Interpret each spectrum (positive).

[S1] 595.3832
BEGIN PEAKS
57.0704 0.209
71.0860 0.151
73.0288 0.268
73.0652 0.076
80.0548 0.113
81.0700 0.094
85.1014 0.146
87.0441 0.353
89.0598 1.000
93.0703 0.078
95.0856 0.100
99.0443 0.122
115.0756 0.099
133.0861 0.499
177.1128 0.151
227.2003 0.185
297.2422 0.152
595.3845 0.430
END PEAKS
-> Likely formula C31H56O9 ([M+Na]+, ion C31H56NaO9+). This scan alone may not settle the call. Estimated probability 0.75. Elutes at 416 s.
Annotated peaks: 595.3845 = C31H56NaO9+ (precursor); 297.2422 = C18H33O3+; 227.2003 = C14H27O2+; 115.0756 = C6H11O2+; 99.0443 = C5H7O2+; 95.0856 = C7H11+; 93.0703 = C7H9+; 87.0441 = C4H7O2+; 85.1014 = C6H13+; 81.0700 = C6H9+; 73.0652 = C4H9O+; 73.0288 = C3H5O2+; 71.0860 = C5H11+; 57.0704 = C4H9+
Structure candidates for C31H56O9 [M+Na]+, most likely first: 0.14 CCCCCCC(C)(C)c1ccc(OCCOCCOCCOCCOCCOCCOCCOCCO)cc1; 0.05 CCCCCCCCCc1ccc(OCCOCCOCCOCCOCCOCCOCCOCCO)cc1; 0.81 something else

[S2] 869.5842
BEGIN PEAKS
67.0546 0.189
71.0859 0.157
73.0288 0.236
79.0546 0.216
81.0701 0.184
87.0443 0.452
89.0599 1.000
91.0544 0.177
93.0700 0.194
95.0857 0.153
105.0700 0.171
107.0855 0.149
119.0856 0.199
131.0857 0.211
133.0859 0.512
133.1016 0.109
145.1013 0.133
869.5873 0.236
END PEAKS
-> Likely formula C42H86O16 ([M+Na]+, ion C42H86NaO16+). Another ion of the same compound would help confirm this. Estimated probability 0.81. Elutes at 417 s.
Annotated peaks: 869.5873 = C42H86NaO16+ (precursor); 145.1013 = C11H13+; 131.0857 = C10H11+; 119.0856 = C9H11+; 107.0855 = C8H11+; 105.0700 = C8H9+; 95.0857 = C7H11+; 93.0700 = C7H9+; 91.0544 = C7H7+; 89.0599 = C4H9O2+; 87.0443 = C4H7O2+; 81.0701 = C6H9+; 79.0546 = C6H7+; 73.0288 = C3H5O2+; 71.0859 = C5H11+; 67.0546 = C5H7+

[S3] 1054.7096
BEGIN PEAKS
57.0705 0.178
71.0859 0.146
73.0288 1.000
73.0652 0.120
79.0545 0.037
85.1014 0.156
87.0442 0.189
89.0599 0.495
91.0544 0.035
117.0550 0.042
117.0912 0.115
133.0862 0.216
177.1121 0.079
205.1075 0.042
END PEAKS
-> Fragments with one fitting formula: 117.0912 C6H13O2+, 89.0599 C4H9O2+, 87.0442 C4H7O2+, 85.1014 C6H13+, 73.0652 C4H9O+, 73.0288 C3H5O2+, 71.0859 C5H11+, 57.0705 C4H9+. Possible markers: 89.0599 (polyethylene glycol unit). Elutes at 416 s.

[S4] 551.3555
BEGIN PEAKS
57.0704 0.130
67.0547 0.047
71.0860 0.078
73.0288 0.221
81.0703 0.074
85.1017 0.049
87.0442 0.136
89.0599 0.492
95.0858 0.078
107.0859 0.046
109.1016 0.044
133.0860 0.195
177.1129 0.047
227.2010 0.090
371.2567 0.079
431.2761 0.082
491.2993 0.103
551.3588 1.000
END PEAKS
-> Likely formula C29H52O8 ([M+Na]+, ion C29H52NaO8+). This scan alone may not settle the call. Estimated probability 0.91. Elutes at 415 s.
Annotated peaks: 551.3588 = C29H52NaO8+ (precursor); 491.2993 = C26H44NaO7+ (C3H8O lost); 431.2761 = C24H40NaO5+; 371.2567 = C22H36NaO3+; 227.2010 = C14H27O2+; 109.1016 = C8H13+; 107.0859 = C8H11+; 95.0858 = C7H11+; 87.0442 = C4H7O2+; 85.1017 = C6H13+; 81.0703 = C6H9+; 73.0288 = C3H5O2+; 71.0860 = C5H11+; 67.0547 = C5H7+; 57.0704 = C4H9+
Structure candidates for C29H52O8 [M+Na]+, most likely first: 0.32 CCCCCCC(C)(C)c1ccc(OCCOCCOCCOCCOCCOCCOCCO)cc1; 0.05 CCCCCCCCCc1ccc(OCCOCCOCCOCCOCCOCCOCCO)cc1; 0.63 something else

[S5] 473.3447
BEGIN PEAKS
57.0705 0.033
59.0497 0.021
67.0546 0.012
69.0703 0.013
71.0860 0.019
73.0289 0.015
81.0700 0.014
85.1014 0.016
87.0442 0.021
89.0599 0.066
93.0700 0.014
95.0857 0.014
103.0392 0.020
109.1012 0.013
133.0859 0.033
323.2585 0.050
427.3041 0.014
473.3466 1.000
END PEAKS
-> Tentative composition C24H50NaO7+. Another ion of the same compound would help confirm this. Estimated probability 0.73. Elutes at 417 s.
Annotated peaks: 473.3466 = C24H50NaO7+ (precursor); 427.3041 = C22H44NaO6+ (C2H6O lost); 109.1012 = C8H13+; 103.0392 = C4H7O3+; 95.0857 = C7H11+; 93.0700 = C7H9+; 87.0442 = C4H7O2+; 85.1014 = C6H13+; 81.0700 = C6H9+; 73.0289 = C3H5O2+; 71.0860 = C5H11+; 69.0703 = C5H9+; 67.0546 = C5H7+; 59.0497 = C3H7O+; 57.0705 = C4H9+

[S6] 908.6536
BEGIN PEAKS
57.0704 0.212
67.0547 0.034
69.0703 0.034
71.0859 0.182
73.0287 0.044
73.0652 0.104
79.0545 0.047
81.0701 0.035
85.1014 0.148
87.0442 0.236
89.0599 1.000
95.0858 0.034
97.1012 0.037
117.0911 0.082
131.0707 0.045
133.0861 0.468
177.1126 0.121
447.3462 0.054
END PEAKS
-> Tentatively CCCCCCCCCCCCOCCOCCOCCOCCOCCOCCOCCOCCOCCOCCOCCOCCOCCOCCOCCOCCO or a related isomer (C44H90O17, [M+NH4]+). Estimated probability 0.51. Elutes at 416 s.
Annotated peaks: 447.3462 = C28H47O4+; 131.0707 = C6H11O3+; 117.0911 = C6H13O2+; 89.0599 = C4H9O2+; 87.0442 = C4H7O2+; 85.1014 = C6H13+; 79.0545 = C6H7+; 73.0652 = C4H9O+; 73.0287 = C3H5O2+; 71.0859 = C5H11+; 57.0704 = C4H9+
Structure candidates for C44H90O17 [M+NH4]+, most likely first: 0.25 CCCCCCCCCCCCOCCOCCOCCOCCOCCOCCOCCOCCOCCOCCOCCOCCOCCOCCOCCOCCO; 0.75 something else

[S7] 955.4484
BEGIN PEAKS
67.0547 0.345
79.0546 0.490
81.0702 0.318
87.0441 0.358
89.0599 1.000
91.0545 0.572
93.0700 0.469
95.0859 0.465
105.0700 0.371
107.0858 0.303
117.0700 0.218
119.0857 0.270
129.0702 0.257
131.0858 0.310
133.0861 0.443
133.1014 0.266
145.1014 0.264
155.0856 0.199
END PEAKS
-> Fragments with one fitting formula: 155.0856 C12H11+, 145.1014 C11H13+, 131.0858 C10H11+, 129.0702 C10H9+, 119.0857 C9H11+, 117.0700 C9H9+, 107.0858 C8H11+, 105.0700 C8H9+, 95.0859 C7H11+, 93.0700 C7H9+, 91.0545 C7H7+, 89.0599 C4H9O2+, 87.0441 C4H7O2+, 81.0702 C6H9+, 79.0546 C6H7+, 67.0547 C5H7+. Possible markers: 91.0545 (benzyl or tropylium), 89.0599 (polyethylene glycol unit). Elutes at 416 s.

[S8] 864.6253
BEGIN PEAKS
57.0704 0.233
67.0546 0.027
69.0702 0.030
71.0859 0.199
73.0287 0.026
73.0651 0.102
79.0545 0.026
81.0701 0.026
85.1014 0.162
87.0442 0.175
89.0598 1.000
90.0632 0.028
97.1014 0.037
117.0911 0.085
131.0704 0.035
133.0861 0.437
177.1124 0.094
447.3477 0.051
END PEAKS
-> Likely formula C42H86O16 ([M+NH4]+, ion C42H90NO16+). Class: Organooxygen compounds. Estimated probability 0.90. Elutes at 417 s.
Annotated peaks: 447.3477 = C28H47O4+; 117.0911 = C6H13O2+; 89.0598 = C4H9O2+; 87.0442 = C4H7O2+; 85.1014 = C6H13+; 73.0651 = C4H9O+; 71.0859 = C5H11+; 57.0704 = C4H9+
Structure candidates for C42H86O16 [M+NH4]+, most likely first: 0.30 CCCCCCCCCCCCOCCOCCOCCOCCOCCOCCOCCOCCOCCOCCOCCOCCOCCOCCOCCO; 0.70 something else

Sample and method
MS platform: Q Exactive
Study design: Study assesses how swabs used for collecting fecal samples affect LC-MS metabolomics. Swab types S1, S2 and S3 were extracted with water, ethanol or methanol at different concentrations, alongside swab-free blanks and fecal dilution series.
Method: C18 RP-UHPLC Q Exactive positive
Run type: blank
Project: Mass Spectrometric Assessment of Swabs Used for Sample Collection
Tags: Swab, metabolomics, GNPS, feces
Accession: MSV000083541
